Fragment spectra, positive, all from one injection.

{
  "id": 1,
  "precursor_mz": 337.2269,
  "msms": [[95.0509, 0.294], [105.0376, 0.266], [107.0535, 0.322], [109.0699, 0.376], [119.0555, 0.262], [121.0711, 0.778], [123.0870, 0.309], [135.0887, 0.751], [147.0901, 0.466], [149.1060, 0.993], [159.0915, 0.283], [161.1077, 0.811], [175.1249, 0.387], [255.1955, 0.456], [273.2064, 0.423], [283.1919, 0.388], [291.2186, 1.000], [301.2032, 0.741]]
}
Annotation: By mass alone: 161.1077 C10H13N2+, 159.0915 C10H11N2+. tR 280 s.

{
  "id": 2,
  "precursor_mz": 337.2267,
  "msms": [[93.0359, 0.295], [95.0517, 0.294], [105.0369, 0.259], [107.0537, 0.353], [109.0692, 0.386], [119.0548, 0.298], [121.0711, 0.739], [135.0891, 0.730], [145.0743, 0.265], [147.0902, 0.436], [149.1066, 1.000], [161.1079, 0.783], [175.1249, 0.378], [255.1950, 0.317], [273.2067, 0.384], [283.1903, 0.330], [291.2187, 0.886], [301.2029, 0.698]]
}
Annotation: No confident match or formula. tR 281 s.

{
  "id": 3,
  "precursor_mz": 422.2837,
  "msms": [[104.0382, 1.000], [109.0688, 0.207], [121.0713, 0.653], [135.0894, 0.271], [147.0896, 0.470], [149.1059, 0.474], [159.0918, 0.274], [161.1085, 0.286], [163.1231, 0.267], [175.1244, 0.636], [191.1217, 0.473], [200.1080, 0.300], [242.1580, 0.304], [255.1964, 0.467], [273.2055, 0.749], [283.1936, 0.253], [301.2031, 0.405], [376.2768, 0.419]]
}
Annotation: Mass differences fit CH2O2 to 376.2768. By mass alone: 163.1231 C10H15N2+, 159.0918 C10H11N2+. tR 282 s.

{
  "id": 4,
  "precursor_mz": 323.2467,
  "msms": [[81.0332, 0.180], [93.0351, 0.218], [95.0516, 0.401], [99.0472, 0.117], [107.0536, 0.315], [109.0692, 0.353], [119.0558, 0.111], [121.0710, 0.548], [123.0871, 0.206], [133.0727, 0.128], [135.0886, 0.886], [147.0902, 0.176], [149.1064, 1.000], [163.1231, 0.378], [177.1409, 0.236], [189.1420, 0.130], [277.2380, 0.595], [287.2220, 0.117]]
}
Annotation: By mass alone: 163.1231 C10H15N2+, 81.0332 C5H5O+. tR 291 s.

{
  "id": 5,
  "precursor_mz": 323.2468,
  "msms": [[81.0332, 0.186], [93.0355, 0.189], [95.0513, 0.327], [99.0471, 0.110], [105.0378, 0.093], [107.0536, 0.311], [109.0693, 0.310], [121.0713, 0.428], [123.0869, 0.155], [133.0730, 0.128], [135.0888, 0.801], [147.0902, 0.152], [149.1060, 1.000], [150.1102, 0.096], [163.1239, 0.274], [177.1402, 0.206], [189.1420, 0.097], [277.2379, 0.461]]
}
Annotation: By mass alone: 81.0332 C5H5O+. tR 293 s.

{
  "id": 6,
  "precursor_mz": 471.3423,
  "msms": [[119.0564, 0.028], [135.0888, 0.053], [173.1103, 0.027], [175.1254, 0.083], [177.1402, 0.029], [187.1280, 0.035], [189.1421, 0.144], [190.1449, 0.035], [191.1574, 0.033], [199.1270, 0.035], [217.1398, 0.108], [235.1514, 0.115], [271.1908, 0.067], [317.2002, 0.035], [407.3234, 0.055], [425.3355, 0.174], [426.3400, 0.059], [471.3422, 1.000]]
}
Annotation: Mass differences fit CH2O2 to 425.3355. tR 307 s.

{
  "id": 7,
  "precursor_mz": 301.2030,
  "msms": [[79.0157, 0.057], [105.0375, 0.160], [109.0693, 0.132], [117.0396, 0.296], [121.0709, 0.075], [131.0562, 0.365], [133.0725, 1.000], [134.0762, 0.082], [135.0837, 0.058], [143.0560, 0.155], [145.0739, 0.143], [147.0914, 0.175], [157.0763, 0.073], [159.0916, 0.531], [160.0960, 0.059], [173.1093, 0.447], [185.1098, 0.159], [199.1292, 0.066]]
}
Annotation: By mass alone: 159.0916 C10H11N2+, 157.0763 C10H9N2+, 147.0914 C9H11N2+. tR 329 s.

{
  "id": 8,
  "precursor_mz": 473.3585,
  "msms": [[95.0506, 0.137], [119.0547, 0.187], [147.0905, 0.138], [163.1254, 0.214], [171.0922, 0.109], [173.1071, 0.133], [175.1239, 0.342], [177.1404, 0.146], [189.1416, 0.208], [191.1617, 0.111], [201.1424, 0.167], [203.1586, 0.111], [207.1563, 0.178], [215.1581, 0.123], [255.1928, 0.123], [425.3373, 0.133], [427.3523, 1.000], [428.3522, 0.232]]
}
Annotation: Mass differences fit CH2O2 to 427.3523. By mass alone: 173.1071 C11H13N2+, 171.0922 C11H11N2+. tR 330 s.

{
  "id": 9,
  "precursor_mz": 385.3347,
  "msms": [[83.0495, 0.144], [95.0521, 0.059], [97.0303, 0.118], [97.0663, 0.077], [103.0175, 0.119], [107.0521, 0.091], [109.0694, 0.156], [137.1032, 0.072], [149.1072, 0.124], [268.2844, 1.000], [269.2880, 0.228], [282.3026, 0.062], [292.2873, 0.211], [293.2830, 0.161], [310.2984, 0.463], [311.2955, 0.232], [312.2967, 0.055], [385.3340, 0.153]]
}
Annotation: By mass alone: 149.1072 C9H13N2+, 83.0495 C5H7O+. tR 331 s.

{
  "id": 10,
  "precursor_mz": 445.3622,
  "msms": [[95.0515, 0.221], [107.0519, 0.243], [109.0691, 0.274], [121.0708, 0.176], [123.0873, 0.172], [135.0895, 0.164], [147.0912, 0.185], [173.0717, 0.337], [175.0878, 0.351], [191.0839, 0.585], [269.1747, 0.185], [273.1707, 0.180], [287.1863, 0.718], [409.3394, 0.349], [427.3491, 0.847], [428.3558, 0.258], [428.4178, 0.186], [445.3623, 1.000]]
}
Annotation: Mass differences fit 2 H2O to 409.3394. By mass alone: 147.0912 C9H11N2+. tR 331 s.

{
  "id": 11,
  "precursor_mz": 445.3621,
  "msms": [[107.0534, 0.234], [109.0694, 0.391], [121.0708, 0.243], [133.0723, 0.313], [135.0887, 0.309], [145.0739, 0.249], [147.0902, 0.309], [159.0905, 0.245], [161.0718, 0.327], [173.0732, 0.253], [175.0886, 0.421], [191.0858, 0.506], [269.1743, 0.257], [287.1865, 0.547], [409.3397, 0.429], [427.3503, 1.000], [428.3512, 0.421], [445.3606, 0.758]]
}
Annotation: Mass differences fit H2O to 427.3503, 2 H2O to 409.3397. tR 332 s.

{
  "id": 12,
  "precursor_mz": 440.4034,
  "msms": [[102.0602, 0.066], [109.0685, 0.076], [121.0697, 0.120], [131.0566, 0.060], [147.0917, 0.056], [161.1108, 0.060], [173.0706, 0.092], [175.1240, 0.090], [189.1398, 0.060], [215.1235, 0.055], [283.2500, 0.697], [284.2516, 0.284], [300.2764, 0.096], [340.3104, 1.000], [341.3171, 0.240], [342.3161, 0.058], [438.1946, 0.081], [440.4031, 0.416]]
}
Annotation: By mass alone: 147.0917 C9H11N2+. tR 337 s.

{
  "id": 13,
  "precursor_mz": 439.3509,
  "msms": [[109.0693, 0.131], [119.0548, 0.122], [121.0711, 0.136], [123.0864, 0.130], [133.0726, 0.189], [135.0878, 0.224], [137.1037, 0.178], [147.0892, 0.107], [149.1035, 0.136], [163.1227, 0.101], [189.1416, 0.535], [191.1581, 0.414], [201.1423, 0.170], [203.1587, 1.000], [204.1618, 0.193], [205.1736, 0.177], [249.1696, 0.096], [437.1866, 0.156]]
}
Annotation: By mass alone: 163.1227 C10H15N2+. tR 352 s.

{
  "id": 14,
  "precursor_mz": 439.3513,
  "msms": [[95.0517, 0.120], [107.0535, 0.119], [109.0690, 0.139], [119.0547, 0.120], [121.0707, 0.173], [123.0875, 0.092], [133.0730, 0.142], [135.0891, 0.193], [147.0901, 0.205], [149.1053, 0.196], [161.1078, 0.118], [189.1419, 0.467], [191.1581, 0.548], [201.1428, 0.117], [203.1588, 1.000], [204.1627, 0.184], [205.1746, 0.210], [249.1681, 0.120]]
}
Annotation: By mass alone: 161.1078 C10H13N2+. tR 353 s.

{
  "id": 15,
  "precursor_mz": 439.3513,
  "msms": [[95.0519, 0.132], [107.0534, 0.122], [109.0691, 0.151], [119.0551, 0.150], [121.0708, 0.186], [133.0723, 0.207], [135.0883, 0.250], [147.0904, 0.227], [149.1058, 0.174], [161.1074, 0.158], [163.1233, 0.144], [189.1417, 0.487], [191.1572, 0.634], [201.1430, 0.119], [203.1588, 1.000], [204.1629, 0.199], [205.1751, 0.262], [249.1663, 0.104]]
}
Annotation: By mass alone: 163.1233 C10H15N2+, 161.1074 C10H13N2+. tR 355 s.

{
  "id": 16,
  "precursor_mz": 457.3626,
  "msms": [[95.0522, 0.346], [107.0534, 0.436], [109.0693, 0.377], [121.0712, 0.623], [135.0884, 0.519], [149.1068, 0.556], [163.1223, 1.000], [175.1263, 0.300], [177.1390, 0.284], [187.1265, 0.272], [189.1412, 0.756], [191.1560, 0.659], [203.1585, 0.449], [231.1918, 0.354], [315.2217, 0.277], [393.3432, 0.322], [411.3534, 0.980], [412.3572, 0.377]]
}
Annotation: Unassigned. tR 357 s.

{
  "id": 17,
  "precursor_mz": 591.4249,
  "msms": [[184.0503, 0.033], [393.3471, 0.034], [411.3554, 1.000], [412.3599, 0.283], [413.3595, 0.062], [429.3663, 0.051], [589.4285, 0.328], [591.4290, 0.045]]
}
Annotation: Tentative composition C35H59O7+. This scan alone may not settle the call. Some main peaks are unassigned, so the spectrum may be mixed. tR 360 s.

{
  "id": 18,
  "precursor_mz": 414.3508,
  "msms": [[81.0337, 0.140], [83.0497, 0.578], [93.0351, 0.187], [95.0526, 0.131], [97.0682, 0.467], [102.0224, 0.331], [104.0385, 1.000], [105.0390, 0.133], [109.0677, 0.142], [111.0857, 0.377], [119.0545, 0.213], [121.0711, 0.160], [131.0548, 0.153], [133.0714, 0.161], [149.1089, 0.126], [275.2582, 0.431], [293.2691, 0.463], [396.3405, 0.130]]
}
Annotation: Mass differences fit H2O to 396.3405. By mass alone: 81.0337 C5H5O+. tR 363 s.

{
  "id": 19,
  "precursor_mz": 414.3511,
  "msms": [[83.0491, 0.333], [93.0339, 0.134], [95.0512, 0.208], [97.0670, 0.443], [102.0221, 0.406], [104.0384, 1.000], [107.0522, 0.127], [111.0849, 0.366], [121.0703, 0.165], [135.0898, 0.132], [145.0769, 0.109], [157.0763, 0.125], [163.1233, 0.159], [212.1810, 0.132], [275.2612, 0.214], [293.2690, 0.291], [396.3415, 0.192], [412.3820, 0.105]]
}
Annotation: By mass alone: 163.1233 C10H15N2+, 157.0763 C10H9N2+, 93.0339 C6H5O+, 83.0491 C5H7O+. tR 366 s.

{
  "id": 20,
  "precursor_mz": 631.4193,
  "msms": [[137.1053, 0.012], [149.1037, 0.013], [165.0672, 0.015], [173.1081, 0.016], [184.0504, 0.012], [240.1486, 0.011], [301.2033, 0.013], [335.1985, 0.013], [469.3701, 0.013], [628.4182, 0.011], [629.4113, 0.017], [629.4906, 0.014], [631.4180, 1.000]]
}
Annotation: Tentative composition C35H60NaO8+. This scan alone may not settle the call. tR 368 s.

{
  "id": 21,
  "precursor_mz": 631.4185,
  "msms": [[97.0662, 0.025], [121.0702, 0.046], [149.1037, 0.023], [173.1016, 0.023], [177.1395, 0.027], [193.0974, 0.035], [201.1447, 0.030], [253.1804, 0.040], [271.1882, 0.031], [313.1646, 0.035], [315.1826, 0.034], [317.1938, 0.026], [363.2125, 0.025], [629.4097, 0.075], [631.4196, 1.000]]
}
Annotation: Tentative composition C35H60NaO8+. This scan alone may not settle the call. tR 372 s.

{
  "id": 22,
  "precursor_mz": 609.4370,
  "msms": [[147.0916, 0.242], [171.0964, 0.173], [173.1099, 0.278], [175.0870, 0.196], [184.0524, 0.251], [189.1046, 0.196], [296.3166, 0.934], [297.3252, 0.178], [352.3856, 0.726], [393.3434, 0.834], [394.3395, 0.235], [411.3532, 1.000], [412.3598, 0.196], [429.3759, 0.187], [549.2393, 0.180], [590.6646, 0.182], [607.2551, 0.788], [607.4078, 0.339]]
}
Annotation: Tentative composition C35H61O8+. This ion alone may not settle the call. tR 372 s.

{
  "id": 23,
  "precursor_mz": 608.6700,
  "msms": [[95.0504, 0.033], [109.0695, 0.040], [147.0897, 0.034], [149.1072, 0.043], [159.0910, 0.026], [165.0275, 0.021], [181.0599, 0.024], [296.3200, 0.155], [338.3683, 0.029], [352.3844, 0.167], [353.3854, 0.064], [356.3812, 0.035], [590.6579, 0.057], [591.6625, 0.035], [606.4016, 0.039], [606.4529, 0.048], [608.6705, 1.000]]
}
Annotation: Mass differences fit H2O to 590.6579. By mass alone: 149.1072 C9H13N2+. tR 380 s.

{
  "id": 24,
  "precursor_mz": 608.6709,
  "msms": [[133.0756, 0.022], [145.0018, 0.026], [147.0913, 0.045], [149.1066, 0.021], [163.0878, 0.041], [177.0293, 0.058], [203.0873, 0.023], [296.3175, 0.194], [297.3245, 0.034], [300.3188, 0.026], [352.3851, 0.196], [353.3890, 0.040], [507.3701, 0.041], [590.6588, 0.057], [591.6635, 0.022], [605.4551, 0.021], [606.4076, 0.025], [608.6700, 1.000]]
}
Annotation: Mass differences fit H2O to 590.6588. By mass alone: 147.0913 C9H11N2+, 133.0756 C8H9N2+. tR 390 s.

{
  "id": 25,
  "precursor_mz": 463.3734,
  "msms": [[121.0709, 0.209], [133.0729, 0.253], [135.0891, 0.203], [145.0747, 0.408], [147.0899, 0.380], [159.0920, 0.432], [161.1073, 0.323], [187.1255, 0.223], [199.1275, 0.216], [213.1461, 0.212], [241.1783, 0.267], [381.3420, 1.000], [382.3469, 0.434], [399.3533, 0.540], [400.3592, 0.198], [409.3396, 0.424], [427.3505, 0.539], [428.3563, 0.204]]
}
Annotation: Mass differences fit 2 H2O to 427.3505, 3 H2O to 409.3396. By mass alone: 161.1073 C10H13N2+, 159.0920 C10H11N2+. tR 394 s.

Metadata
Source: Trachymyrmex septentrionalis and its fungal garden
MS platform: impact HD
Study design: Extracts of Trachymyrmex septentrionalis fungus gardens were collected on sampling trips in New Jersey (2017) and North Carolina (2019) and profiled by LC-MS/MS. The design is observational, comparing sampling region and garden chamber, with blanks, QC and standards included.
Sample metadata: latitude and longitude as deposited: 39.87 N, 74.53 W; extract: dichloromethane:methanol 2:1; material: fungus garden
Study: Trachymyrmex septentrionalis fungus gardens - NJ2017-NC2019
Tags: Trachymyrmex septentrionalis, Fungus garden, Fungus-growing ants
